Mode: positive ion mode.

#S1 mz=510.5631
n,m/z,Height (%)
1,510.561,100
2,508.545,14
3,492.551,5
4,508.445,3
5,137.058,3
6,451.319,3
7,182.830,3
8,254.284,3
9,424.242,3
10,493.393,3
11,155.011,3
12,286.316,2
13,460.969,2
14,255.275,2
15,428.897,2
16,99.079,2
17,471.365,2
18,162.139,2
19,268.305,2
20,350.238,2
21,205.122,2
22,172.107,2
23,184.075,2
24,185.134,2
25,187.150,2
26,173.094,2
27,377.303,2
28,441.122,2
Tentative composition C34H72NO+. It comes off at 11.1 min.

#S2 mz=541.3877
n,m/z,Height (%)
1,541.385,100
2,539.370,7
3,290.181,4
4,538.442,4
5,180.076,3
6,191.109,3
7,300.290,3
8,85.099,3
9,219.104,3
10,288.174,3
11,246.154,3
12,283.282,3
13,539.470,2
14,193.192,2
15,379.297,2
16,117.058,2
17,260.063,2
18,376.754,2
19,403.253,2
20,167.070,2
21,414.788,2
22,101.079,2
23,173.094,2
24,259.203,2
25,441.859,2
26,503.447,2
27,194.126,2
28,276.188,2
Tentative composition C32H54NaO5+. This ion alone may not settle the call. It comes off at 11.2 min.

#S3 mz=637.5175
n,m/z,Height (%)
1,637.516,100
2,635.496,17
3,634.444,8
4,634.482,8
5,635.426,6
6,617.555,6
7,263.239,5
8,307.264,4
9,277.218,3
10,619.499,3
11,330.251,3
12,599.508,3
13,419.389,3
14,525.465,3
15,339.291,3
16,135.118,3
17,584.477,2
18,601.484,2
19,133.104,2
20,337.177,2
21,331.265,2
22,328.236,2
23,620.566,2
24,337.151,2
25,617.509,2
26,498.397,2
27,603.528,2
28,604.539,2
Precursor loses HF to 617.509, H2S to 603.528. By mass alone: 135.118 C10H15+. It comes off at 11.3 min.

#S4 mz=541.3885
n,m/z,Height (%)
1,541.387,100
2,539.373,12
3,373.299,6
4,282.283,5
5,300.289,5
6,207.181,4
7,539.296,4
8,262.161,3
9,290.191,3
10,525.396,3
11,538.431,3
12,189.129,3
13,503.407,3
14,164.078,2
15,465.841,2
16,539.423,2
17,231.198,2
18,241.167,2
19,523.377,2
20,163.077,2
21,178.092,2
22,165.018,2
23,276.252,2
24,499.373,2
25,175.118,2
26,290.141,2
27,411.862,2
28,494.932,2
Precursor loses H2O to 523.377. It comes off at 11.2 min.

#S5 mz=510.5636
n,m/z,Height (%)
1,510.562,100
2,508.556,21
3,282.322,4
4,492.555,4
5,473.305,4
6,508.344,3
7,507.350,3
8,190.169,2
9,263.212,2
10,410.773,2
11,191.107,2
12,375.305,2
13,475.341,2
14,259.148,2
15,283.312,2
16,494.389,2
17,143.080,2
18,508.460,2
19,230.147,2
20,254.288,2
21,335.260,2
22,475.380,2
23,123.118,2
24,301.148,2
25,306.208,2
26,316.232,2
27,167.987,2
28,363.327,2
Tentative composition C34H72NO+. This scan alone may not settle the call. It comes off at 11.1 min.

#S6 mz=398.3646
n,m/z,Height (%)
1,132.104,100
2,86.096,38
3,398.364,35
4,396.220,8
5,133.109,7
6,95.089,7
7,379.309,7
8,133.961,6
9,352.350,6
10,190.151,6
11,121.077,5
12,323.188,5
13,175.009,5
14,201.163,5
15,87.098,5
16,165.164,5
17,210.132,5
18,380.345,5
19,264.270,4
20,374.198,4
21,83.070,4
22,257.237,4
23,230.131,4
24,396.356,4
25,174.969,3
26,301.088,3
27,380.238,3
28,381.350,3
Tentatively 4-methyl-2-(octadecanoylamino)pentanoic acid, CCCCCCCCCCCCCCCCCC(=O)NC(CC(C)C)C(=O)O or a related isomer (C24H47NO3, [M+H]+). Likely class: Carboxylic acids and derivatives. Estimated probability 0.58. It comes off at 11.1 min.
Structure candidates for C24H47NO3 [M+H]+, most likely first: 22% 4-methyl-2-(octadecanoylamino)pentanoic acid, CCCCCCCCCCCCCCCCCC(=O)NC(CC(C)C)C(=O)O | 10% 2-(octadecanoylamino)hexanoic acid, CCCCCCCCCCCCCCCCCC(=O)NC(CCCC)C(=O)O | 68% other
Assigned peaks: 398.364 C24H48NO3+ precursor | 264.270 C18H34N+ | 201.163 C15H21+ | 165.164 C12H21+ | 132.104 C6H14NO2+ | 86.096 C5H12N+

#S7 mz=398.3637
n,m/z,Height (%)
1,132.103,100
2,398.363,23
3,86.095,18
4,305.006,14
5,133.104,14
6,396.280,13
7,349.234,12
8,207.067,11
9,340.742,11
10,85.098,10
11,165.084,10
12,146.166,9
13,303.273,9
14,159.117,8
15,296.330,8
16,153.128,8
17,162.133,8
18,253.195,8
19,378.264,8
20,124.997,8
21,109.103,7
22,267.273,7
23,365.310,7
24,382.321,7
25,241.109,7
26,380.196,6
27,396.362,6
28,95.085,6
Tentatively 4-methyl-2-(octadecanoylamino)pentanoic acid, CCCCCCCCCCCCCCCCCC(=O)NC(CC(C)C)C(=O)O or a related isomer (C24H47NO3, [M+H]+). It comes off at 11.1 min.

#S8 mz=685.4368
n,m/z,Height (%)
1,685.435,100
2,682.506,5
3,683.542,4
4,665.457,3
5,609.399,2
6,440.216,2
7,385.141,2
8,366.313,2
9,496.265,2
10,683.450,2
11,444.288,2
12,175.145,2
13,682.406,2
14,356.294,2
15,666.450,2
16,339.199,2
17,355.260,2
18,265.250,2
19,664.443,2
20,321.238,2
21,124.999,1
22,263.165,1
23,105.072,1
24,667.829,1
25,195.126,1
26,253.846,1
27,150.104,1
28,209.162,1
Tentative composition C42H63NaO4P+. This ion alone may not settle the call. It comes off at 11.2 min.

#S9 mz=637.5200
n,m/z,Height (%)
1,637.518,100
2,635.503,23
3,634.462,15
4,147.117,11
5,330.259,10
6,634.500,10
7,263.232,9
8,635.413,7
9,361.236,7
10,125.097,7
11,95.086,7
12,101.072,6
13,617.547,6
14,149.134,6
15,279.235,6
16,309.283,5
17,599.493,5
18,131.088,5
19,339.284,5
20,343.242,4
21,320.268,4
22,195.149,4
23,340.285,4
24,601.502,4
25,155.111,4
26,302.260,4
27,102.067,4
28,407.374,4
Precursor loses 2 H2O to 601.502. By mass alone: 149.134 C11H17+, 101.072 C4H9N2O+, 95.086 C7H11+. It comes off at 11.3 min.

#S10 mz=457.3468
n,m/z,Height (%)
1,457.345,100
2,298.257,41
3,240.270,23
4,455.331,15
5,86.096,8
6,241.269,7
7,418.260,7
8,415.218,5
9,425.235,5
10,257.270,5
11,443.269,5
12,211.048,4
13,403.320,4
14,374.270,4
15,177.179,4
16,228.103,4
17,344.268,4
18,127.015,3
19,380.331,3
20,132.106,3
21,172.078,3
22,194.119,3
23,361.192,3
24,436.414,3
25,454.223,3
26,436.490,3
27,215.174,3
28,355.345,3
Ion C25H49N2O3S+, likely [M+H]+ of C25H48N2O3S; structure open. Likely class: Carboxylic acids and derivatives. This scan alone may not settle the call. Estimated probability 0.90. It comes off at 11.1 min.
Assigned peaks: 457.345 C25H49N2O3S+ precursor | 374.270 C20H40NO3S+ | 298.257 C18H36NS+ | 240.270 C16H34N+ | 194.119 C11H16NO2+ | 127.015 C4H3N2O3+ | 86.096 C5H12N+

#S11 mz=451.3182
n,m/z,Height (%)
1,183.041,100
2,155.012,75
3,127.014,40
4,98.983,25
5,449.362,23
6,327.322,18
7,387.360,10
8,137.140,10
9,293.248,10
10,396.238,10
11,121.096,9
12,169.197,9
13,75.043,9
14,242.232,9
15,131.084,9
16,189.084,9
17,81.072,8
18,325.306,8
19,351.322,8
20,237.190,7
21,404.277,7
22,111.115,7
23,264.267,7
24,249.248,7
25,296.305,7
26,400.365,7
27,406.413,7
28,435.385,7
By mass alone: 169.197 C12H25+, 121.096 C4H13N2O2+, 75.043 C3H7O2+. It comes off at 11.0 min.

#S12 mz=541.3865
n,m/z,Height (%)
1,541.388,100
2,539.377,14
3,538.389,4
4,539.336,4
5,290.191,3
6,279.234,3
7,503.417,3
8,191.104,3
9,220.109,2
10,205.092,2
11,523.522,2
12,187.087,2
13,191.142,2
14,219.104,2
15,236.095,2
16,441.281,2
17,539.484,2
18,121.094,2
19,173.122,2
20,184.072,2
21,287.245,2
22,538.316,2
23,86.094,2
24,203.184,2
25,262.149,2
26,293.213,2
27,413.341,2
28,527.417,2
Tentative composition C32H54NaO5+. This ion alone may not settle the call. It comes off at 11.3 min.

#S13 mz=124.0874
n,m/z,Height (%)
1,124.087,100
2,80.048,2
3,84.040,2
Ion C6H10N3+, likely [M+H]+ of C6H9N3; structure open. Estimated probability 0.87. It comes off at 11.3 min.
Structure candidates for C6H9N3 [M+H]+, most likely first: 14% benzene-1,3,5-triamine, Nc1cc(N)cc(N)c1 | 4% benzene-1,2,4-triamine, Nc1ccc(N)c(N)c1 | 3% 2-amino-4,6-dimethylpyrimidine, Cc1cc(C)nc(N)n1 | 79% other
Assigned peaks: 124.087 C6H10N3+ precursor | 80.048 C5H6N+

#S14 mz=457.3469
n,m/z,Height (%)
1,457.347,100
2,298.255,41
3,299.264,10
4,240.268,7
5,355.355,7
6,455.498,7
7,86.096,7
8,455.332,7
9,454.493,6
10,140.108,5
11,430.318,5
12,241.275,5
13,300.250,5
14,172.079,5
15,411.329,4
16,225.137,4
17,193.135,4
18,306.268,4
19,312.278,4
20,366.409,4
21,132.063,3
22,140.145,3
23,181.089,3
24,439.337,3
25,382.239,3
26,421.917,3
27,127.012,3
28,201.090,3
Ion C25H49N2O3S+, likely [M+H]+ of C25H48N2O3S; structure open. This scan alone may not settle the call. Estimated probability 0.90. It comes off at 11.1 min.
Assigned peaks: 457.347 C25H49N2O3S+ precursor | 439.337 C25H47N2O2S+ | 355.355 C23H47O2+ | 298.255 C18H36NS+ | 240.268 C16H34N+ | 201.090 C13H13O2+ | 193.135 C11H17N2O+ | 181.089 C7H17O3S+ | 172.079 C8H14NOS+ | 140.145 C9H18N+ | 140.108 C8H14NO+ | 86.096 C5H12N+

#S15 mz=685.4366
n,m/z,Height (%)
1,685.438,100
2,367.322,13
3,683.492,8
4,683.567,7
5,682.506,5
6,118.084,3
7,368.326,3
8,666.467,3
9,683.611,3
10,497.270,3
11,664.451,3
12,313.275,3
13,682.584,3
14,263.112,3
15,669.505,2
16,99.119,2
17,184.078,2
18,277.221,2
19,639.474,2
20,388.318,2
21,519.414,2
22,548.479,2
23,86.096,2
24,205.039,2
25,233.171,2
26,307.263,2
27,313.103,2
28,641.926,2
By mass alone: 99.119 C7H15+, 86.096 C5H12N+. Commonly read as 86.096 (leucine or isoleucine immonium), though other structures fit. It comes off at 11.3 min.

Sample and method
Source: Mus musculus
MS platform: maXis
Preparation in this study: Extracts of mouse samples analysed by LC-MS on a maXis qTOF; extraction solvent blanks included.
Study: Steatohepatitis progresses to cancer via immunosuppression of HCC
Tags: HCC, NAFLD, NASH
